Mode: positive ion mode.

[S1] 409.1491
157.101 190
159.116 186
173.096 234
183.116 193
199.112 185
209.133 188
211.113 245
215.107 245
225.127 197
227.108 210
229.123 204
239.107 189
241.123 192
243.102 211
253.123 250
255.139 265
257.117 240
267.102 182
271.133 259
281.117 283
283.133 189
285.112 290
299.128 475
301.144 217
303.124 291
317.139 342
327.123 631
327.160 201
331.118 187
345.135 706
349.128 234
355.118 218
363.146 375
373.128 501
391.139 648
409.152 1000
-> Losses from the precursor: H2O to 391.139, 2 H2O to 373.128, 3 H2O to 355.118, C2H4O2 to 349.128. [M+H]+ of C20H24O9; a weak lead is Eurycomanone, C=C1C(O)C2(O)OCC34C(CC5C(C)=CC(=O)C(O)C5(C)C23)OC(=O)C(O)C14O or something close to it. Eluted at 5.2 min.
Structure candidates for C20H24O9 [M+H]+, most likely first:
- Eurycomanone, C=C1C(O)C2(O)OCC34C(CC5C(C)=CC(=O)C(O)C5(C)C23)OC(=O)C(O)C14O (19%)
- CC1C(=O)OC2C(O)C34C5CC(C(C)(C)C)C36CC(=O)OC6OC4(C(=O)O5)C12O (9%)
- CC1=CC(=O)C(O)C2(C)C1CC1OC(=O)C(O)C3(O)C(C)C4(O)C(=O)OCC13C42 (7%)
- other (65%)

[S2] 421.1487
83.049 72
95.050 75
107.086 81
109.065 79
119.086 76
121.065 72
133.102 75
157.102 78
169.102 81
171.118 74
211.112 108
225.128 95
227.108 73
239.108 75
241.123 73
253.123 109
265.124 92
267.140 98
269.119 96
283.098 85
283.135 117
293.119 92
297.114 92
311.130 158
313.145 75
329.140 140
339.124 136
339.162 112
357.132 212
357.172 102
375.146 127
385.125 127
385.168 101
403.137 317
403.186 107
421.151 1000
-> Losses from the precursor: CH2O2 + H2O to 357.132. Peaks explained: 339.124 C20H19O5+, 253.123 C17H17O2+, 225.128 C16H17O+, 211.112 C15H15O+, 169.102 C13H13+, 107.086 C8H11+. Composition C21H25O9+; not identified further. Eluted at 5.2 min.

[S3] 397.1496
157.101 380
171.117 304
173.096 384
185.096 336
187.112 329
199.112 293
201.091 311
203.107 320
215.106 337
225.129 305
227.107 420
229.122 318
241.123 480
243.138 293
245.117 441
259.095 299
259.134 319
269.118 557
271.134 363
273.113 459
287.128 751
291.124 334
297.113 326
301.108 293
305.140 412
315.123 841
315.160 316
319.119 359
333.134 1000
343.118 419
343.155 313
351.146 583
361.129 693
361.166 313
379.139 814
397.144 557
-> Losses from the precursor: H2O to 379.139, 2 H2O to 361.129, 3 H2O to 343.118, CH2O2 + H2O to 333.134. Low-mass fragments fit 171.117 C13H15+, 157.101 C12H13+. Ranked ion formulas (unconfirmed): C20H21N4O5+, score 0.13; C20H29O4S2+, score 0.09. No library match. Eluted at 5.3 min.

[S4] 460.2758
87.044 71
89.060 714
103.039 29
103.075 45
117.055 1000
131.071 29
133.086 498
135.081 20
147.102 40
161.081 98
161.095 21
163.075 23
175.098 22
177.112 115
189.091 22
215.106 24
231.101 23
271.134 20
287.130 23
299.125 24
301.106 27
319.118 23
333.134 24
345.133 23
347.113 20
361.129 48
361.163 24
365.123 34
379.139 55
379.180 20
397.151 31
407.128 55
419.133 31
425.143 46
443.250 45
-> Assigned ions: 177.112 C8H17O4+, 161.081 C7H13O4+, 133.086 C6H13O3+, 117.055 C5H9O3+, 89.060 C4H9O2+, 87.044 C4H7O2+. [M+NH4]+ of C19H38O11, probably COC(=O)COCCOCCOCCOCCOCCOCCOCCOCCO. Likely class: Carboxylic acids and derivatives. Eluted at 5.3 min.
Structure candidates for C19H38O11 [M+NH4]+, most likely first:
- COC(=O)COCCOCCOCCOCCOCCOCCOCCOCCO (71%)
- O=C(O)CCOCCOCCOCCOCCOCCOCCOCCOCCO (5%)
- other (24%)

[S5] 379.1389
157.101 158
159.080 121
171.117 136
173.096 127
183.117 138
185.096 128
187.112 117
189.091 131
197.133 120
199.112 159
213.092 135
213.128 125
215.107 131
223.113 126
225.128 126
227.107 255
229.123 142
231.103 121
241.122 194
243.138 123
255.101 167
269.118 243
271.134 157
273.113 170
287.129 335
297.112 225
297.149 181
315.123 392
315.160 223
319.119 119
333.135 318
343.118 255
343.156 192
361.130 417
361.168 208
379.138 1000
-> Losses from the precursor: 2 H2O to 343.118, CH2O2 to 333.135, CH2O2 + H2O to 315.123. Assigned ions: 315.123 C18H19O5+, 287.129 C17H19O4+. Composition C19H23O8+; not identified further. Eluted at 5.3 min.

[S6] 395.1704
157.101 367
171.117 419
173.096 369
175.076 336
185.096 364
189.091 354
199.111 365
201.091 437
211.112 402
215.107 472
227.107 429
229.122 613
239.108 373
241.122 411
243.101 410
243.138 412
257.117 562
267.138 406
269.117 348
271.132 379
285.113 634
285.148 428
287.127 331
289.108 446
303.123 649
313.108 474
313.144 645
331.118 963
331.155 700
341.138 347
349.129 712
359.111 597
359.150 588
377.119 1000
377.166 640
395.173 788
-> Losses from the precursor: 2 H2O to 359.150, C2H6O to 349.129, CH2O2 + H2O to 331.155, C6H12O6 to 215.107. C20H27O8+; most likely C20H26O8 as [M+H]+. No structure assigned. Eluted at 5.3 min.

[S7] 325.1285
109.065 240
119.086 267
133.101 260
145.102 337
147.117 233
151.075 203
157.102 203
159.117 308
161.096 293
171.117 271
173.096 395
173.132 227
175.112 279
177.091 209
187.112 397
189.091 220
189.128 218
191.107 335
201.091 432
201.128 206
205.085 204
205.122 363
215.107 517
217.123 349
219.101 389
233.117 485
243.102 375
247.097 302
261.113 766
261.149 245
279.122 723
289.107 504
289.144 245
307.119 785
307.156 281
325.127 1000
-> Losses from the precursor: H2O to 307.119, 2 H2O to 289.107, CH2O2 to 279.122, CH2O2 + H2O to 261.113. Main product ions: 307.119 C16H19O6+, 289.107 C16H17O5+, 279.122 C15H19O5+, 261.113 C15H17O4+, 233.117 C14H17O3+, 215.107 C14H15O2+. C16H21O7+; most likely C16H20O7 as [M+H]+. No structure assigned. Eluted at 5.4 min.

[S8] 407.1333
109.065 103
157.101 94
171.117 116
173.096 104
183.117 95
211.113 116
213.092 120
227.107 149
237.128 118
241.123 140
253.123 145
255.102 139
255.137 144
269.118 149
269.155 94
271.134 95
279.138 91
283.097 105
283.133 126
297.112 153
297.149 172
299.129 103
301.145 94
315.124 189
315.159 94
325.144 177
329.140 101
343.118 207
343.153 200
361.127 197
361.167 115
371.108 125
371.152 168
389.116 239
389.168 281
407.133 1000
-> Losses from the precursor: CH2O2 to 361.127, CH2O2 + H2O to 343.118. Composition C20H23O9+; not identified further. Possibly formed in the source. Eluted at 5.4 min.

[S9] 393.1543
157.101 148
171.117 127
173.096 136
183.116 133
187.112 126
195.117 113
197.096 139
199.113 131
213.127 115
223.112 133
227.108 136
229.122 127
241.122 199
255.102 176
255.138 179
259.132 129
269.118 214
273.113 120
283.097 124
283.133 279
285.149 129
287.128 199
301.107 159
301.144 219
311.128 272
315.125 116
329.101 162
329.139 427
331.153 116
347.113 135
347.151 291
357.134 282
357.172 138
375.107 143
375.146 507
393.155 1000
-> Losses from the precursor: 2 H2O to 357.134, C2H6O to 347.113, CH2O2 + H2O to 329.139. C20H25O8+; most likely C20H24O8 as [M+H]+. No structure assigned. Eluted at 5.4 min.

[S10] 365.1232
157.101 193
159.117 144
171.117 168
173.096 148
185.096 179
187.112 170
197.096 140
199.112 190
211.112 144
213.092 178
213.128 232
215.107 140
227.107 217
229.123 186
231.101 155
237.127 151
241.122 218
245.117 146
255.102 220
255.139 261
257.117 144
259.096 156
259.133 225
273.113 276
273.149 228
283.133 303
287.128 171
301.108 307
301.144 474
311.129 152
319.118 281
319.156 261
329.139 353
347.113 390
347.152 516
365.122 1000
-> Losses from the precursor: H2O to 347.113, CH2O2 to 319.118, CH2O2 + H2O to 301.108. Best ion formula, uncertain: C18H21O8+. This scan alone may not settle the call. Eluted at 5.4 min.

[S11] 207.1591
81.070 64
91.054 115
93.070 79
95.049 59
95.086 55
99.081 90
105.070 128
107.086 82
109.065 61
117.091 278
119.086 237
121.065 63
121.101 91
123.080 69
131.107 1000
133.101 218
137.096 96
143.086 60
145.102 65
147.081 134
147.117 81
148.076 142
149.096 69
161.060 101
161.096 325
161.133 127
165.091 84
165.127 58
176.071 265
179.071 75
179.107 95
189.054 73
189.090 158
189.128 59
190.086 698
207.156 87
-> C10H23O4+; most likely C10H22O4 as [M+H]+. No structure assigned. Eluted at 5.4 min.

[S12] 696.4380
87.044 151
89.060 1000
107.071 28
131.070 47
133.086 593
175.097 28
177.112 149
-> [M+NH4]+ of C30H62O16, probably HO-PEG15-OH, OCCOCCOCCOCCOCCOCCOCCOCCOCCOCCOCCOCCOCCOCCOCCO. Likely class: Organooxygen compounds. Eluted at 5.5 min.
Structure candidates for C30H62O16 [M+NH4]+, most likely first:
- HO-PEG15-OH, OCCOCCOCCOCCOCCOCCOCCOCCOCCOCCOCCOCCOCCOCCOCCO (89%)
- other (11%)

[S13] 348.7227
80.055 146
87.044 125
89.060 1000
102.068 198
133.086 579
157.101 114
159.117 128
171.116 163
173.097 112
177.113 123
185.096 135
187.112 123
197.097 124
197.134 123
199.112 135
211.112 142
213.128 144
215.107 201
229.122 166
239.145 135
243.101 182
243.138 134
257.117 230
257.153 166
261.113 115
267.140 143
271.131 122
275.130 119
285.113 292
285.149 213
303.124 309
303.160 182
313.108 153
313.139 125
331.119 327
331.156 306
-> Low-mass fragments fit 133.086 C6H13O3+, 89.060 C4H9O2+, 87.044 C4H7O2+. Commonly read as 133.086 (polyethylene glycol unit), 89.060 (polyethylene glycol unit), though other structures fit. No formula scored well. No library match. Eluted at 5.5 min.

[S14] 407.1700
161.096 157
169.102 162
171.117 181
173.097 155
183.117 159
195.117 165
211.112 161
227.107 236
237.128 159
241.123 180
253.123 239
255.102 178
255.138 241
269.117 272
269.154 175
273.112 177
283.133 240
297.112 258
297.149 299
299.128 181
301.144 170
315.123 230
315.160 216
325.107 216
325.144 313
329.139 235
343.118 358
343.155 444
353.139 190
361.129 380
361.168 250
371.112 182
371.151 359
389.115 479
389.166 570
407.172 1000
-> Losses from the precursor: C2H6O to 361.129, 3 H2O to 353.139, C6H12O6 to 227.107. C21H27O8+; most likely C21H26O8 as [M+H]+. No structure assigned. Eluted at 5.5 min.

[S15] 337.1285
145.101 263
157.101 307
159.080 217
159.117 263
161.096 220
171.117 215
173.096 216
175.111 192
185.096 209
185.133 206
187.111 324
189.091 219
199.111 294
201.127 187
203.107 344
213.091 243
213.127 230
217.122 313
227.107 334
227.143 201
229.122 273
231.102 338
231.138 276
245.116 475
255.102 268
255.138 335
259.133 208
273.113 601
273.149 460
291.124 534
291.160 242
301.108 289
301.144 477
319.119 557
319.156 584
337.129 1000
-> Losses from the precursor: H2O to 319.119, 2 H2O to 301.108, CH2O2 to 291.124, CH2O2 + H2O to 273.113. Best ion formula, uncertain: C17H21O7+. Eluted at 5.6 min.

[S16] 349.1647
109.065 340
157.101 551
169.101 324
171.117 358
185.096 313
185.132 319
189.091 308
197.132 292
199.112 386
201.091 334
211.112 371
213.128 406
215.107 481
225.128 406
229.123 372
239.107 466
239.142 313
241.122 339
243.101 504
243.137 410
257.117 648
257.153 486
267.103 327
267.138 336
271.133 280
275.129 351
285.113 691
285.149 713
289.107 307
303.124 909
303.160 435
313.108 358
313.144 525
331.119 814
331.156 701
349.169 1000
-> Losses from the precursor: 2 H2O to 313.144, CH2O2 to 303.160, C2H6O to 303.124, CH2O2 + H2O to 285.149. C19H25O6+; most likely C19H24O6 as [M+H]+. No structure assigned. Eluted at 5.6 min.

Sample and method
Source given for the study: environmental samples
Acquired on: Q Exactive
Material: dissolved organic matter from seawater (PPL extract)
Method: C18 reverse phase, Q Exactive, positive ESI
Extract: solid phase extraction (PPL), methanol
Study: Lab ETNP 2017 and 2018
